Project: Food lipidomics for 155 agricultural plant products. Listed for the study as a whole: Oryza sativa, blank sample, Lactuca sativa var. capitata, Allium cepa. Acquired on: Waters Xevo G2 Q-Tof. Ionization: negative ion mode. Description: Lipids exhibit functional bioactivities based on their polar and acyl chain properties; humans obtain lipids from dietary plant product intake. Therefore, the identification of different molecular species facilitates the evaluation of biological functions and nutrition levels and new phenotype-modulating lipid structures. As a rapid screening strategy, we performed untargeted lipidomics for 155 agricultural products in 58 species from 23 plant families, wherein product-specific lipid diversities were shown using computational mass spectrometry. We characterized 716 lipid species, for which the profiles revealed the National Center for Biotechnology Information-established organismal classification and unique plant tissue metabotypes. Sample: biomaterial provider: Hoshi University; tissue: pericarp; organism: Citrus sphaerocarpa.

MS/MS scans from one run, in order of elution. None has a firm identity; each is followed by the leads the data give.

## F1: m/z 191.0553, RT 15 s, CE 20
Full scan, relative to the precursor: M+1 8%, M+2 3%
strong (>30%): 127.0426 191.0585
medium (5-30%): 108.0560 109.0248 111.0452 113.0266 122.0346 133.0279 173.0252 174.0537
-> Ion formula C7H11O6-; adduct and structure open.

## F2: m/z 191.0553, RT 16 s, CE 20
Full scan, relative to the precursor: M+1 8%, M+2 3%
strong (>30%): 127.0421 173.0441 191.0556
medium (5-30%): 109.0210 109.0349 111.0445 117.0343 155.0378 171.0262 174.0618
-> Ion formula C7H11O6-; adduct and structure open. Much of the strong signal is not assigned to this ion.

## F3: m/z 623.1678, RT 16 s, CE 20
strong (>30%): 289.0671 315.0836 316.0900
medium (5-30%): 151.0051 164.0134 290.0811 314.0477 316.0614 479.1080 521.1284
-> Tentative formulas, best first: C22H31N4O17- 0.09.

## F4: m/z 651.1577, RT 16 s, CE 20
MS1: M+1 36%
strong (>30%): 329.0334 329.3620 330.0400 344.0550 345.0603
medium (5-30%): 287.1453 [C21H19O-] 346.0658 399.0739 [C20H15O9-] 549.1017 [C28H21O12-] 549.1416
-> Tentatively COc1cc(-c2oc3c(OC)c(O)cc(O)c3c(=O)c2OC2OC(COC(=O)CC(C)(O)CC(=O)O)C(O)C(O)C2O)ccc1O or a related isomer (C29H32O17, [M-H]-).
Ranked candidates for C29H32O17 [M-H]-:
- COc1cc(-c2oc3c(OC)c(O)cc(O)c3c(=O)c2OC2OC(COC(=O)CC(C)(O)CC(=O)O)C(O)C(O)C2O)ccc1O 0.20
- something else 0.80

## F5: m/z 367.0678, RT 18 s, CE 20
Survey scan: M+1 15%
strong (>30%): 114.0310 193.0507 [C10H9O4-] 205.0486 [C11H9O4-]
medium (5-30%): 113.0183 129.0098 161.9552 169.0386 191.0219 [C6H7O7-] 249.1338 337.1139
-> Ion formula probably C16H15O10-.

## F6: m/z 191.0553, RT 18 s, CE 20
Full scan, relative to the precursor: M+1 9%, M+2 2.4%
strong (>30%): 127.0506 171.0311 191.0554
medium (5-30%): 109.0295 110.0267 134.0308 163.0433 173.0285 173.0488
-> Ion formula C7H11O6-; adduct and structure open. This scan alone may not settle the call.

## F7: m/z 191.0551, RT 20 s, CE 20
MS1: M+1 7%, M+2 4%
strong (>30%): 111.0087 [C5H3O3-] 127.0404 [C6H7O3-] 149.0976 171.0363
-> Ion formula probably C7H11O6-.

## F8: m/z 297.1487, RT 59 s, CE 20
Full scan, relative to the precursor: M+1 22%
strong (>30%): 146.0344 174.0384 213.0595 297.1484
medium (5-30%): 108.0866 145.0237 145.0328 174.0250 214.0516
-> Ion formula probably C19H21O3-. This scan alone may not settle the call. Much of the strong signal is not assigned to this ion.

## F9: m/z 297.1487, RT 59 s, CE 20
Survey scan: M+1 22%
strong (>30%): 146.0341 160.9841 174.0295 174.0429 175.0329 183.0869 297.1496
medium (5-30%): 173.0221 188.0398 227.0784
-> Ion C19H21O3-, likely [M-H]- of C19H22O3; structure open. Much of the strong signal is not assigned to this ion.

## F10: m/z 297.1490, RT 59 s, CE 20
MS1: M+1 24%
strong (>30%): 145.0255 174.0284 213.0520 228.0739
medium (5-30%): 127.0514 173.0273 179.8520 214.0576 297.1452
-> Ion formula probably C19H21O3-. This scan alone may not settle the call. Much of the strong signal is not assigned to this ion.

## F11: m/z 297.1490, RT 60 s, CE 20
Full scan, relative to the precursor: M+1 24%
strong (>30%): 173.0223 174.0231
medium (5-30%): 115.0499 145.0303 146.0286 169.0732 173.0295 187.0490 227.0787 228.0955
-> Ion formula probably C19H21O3-. This scan alone may not settle the call. Much of the strong signal is not assigned to this ion.

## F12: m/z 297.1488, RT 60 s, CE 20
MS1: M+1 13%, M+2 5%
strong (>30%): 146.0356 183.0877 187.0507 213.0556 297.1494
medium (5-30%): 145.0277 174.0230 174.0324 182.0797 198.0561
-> Ion formula C19H21O3-; adduct and structure open. This scan alone may not settle the call. Much of the strong signal is not assigned to this ion.

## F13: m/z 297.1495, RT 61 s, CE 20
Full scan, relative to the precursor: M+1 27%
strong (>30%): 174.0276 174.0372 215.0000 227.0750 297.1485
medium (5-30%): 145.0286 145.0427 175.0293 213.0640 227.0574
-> Ion formula C19H21O3-; adduct and structure open. This scan alone may not settle the call. Much of the strong signal is not assigned to this ion.

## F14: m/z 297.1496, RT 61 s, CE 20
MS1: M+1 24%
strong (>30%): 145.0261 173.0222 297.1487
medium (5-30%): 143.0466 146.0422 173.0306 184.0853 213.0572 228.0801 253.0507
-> Ion formula C19H21O3-; adduct and structure open. Much of the strong signal is not assigned to this ion.

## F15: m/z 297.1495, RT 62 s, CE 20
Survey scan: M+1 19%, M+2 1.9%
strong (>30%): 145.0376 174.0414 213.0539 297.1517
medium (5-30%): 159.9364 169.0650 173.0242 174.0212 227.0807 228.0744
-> Ion formula C19H21O3-; adduct and structure open. This scan alone may not settle the call.

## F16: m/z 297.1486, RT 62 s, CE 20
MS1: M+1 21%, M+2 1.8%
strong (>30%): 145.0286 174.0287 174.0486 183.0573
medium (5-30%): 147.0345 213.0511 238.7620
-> No confident match or formula.

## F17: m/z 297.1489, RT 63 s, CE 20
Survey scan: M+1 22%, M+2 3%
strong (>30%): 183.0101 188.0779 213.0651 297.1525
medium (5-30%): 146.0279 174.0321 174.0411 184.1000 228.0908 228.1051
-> Ion formula C19H21O3-; adduct and structure open. This scan alone may not settle the call. Much of the strong signal is not assigned to this ion.

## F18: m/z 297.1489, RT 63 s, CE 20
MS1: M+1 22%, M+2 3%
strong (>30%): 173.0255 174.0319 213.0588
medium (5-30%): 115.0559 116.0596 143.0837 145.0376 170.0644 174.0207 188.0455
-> Ion formula C19H21O3-; adduct and structure open. Much of the strong signal is not assigned to this ion.

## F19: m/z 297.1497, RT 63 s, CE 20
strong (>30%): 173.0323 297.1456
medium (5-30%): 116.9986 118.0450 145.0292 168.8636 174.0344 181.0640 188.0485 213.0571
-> Ion formula C19H21O3-; adduct and structure open. This scan alone may not settle the call. Much of the strong signal is not assigned to this ion.

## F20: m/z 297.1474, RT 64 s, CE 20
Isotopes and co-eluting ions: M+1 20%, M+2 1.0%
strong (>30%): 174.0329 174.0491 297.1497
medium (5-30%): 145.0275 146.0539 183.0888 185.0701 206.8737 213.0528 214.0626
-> Ion formula probably C19H21O3-. This scan alone may not settle the call. Much of the strong signal is not assigned to this ion.

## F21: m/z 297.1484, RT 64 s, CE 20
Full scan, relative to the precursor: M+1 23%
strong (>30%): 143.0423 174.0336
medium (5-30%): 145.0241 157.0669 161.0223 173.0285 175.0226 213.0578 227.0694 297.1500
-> Ion formula probably C19H21O3-. Much of the strong signal is not assigned to this ion.

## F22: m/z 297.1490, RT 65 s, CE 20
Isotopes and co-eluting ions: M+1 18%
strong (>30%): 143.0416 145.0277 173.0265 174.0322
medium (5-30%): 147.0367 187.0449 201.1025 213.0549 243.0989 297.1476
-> [M-H]- of C19H22O3; probably ostruthin, CC(C)=CCCC(C)=CCc1cc2ccc(=O)oc2cc1O or a near isomer. Much of the strong signal is not assigned to this ion.

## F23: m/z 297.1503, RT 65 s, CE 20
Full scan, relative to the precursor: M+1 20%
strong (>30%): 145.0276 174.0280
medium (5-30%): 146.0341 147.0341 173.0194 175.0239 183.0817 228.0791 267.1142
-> Ion formula C19H21O3-; adduct and structure open. This scan alone may not settle the call. Much of the strong signal is not assigned to this ion.

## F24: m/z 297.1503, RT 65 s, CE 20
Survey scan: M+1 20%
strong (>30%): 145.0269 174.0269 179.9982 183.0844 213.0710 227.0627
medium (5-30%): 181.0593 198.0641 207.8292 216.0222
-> Ion formula probably C19H21O3-. Much of the strong signal is not assigned to this ion.

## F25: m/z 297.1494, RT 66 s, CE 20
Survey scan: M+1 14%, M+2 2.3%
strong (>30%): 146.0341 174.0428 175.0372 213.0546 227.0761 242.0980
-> Ion formula probably C19H21O3-. This scan alone may not settle the call. Much of the strong signal is not assigned to this ion.

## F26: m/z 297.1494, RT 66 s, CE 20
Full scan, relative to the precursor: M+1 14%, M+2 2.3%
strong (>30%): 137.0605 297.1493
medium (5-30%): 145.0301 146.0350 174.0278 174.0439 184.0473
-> Ion formula probably C19H21O3-. This scan alone may not settle the call.

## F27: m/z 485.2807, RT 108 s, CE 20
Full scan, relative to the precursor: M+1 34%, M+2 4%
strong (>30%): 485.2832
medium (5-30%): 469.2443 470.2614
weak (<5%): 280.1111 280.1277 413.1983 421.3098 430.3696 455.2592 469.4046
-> Ion formula probably C29H42O4P-. This scan alone may not settle the call.

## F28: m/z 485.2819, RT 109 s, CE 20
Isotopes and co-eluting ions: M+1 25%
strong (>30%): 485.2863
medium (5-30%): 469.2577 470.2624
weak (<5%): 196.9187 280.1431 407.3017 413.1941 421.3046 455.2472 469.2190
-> Ion formula probably C29H42O4P-. This scan alone may not settle the call.

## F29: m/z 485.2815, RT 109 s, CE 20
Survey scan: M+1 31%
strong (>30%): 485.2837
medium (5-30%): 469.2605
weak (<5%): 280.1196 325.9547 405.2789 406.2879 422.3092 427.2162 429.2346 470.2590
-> Ion formula probably C29H42O4P-. This scan alone may not settle the call.

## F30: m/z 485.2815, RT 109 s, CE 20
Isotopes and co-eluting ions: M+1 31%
strong (>30%): 485.2861 [C29H42O4P- (precursor)]
medium (5-30%): 421.3178 469.2544 [C28H38O4P-] 470.2516
weak (<5%): 280.1210 280.1362 405.2682 422.3043 427.2045 [C25H32O4P-] 476.8013
-> Tentatively CC(C)(C)c1cc2c(c(C(C)(C)C)c1)OP(=O)(O)Oc1c(cc(C(C)(C)C)cc1C(C)(C)C)C2 (C29H43O4P, [M-H]-). This scan alone may not settle the call.
Ranked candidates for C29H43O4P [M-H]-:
- CC(C)(C)c1cc2c(c(C(C)(C)C)c1)OP(=O)(O)Oc1c(cc(C(C)(C)C)cc1C(C)(C)C)C2 0.58
- something else 0.42
